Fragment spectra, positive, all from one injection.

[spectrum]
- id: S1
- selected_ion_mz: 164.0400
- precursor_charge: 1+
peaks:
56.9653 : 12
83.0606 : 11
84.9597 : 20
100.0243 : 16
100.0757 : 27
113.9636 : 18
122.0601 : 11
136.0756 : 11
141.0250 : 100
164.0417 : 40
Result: Mass differences fit CH2O2 + H2O to 100.0243. Formula: undetermined. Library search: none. RT 10.2 min.

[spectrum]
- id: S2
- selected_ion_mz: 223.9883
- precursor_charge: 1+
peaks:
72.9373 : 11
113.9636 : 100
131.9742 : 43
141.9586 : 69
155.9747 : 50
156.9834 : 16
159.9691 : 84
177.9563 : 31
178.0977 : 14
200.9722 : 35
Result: Reads as inorganic or metal-containing ion. Estimated probability 0.80. RT 10.2 min.

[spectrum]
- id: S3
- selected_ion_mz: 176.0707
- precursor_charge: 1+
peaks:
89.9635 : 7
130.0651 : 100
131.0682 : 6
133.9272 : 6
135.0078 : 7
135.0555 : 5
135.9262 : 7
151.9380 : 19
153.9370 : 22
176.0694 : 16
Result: Mass differences fit CH2O2 to 130.0651. Tentatively Indole-3-acetic acid, O=C(O)Cc1c[nH]c2ccccc12 or a related isomer (C10H9NO2, [M+H]+). Class: Indoles and derivatives. Estimated probability 0.66. RT 10.2 min.
Chance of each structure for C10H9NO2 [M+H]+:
- 0.38 Indole-3-acetic acid, O=C(O)Cc1c[nH]c2ccccc12
- 0.62 not listed

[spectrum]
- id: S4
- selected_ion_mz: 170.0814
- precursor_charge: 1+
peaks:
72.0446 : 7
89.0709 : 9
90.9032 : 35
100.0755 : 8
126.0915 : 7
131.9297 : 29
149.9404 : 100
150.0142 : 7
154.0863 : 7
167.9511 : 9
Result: Small ions: 100.0755 C5H10NO+, 89.0709 C3H9N2O+, 72.0446 C3H6NO+. Formula: undetermined. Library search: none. RT 10.3 min.

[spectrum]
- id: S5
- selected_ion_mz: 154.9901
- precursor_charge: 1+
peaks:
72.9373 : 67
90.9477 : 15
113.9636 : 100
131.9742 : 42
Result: Reads as inorganic or metal-containing ion. Estimated probability 0.80. RT 10.3 min.

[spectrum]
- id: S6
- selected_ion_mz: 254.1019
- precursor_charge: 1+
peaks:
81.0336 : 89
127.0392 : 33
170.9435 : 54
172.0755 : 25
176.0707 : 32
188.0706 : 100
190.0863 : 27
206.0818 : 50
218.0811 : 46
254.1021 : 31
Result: Mass differences fit 2 H2O to 218.0811, CH2O2 + H2O to 190.0863. Best ion formula, uncertain: C12H16NO5+. The call may need more than this one scan. Estimated probability 0.65. RT 10.4 min.

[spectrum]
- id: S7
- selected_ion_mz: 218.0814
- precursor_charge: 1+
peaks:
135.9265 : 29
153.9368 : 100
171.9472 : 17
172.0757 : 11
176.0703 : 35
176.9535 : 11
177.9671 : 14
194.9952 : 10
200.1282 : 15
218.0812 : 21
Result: Mass differences fit C2H2O to 176.0703, CH2O2 to 172.0757. Best ion formula, uncertain: C12H12NO3+. The call may need more than this one scan. Much of the strong signal is not assigned to this ion. RT 10.4 min.

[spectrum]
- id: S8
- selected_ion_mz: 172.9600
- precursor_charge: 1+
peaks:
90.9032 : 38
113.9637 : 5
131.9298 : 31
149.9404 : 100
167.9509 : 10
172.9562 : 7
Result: Reads as inorganic or metal-containing ion. Estimated probability 0.80. RT 10.4 min.

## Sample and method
Instrument: Q Exactive
This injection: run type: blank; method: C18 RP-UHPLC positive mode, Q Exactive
Dataset: SEED Grants - - Urine
Keywords: GNPS, Urine, SEED Grants, Metabolomics
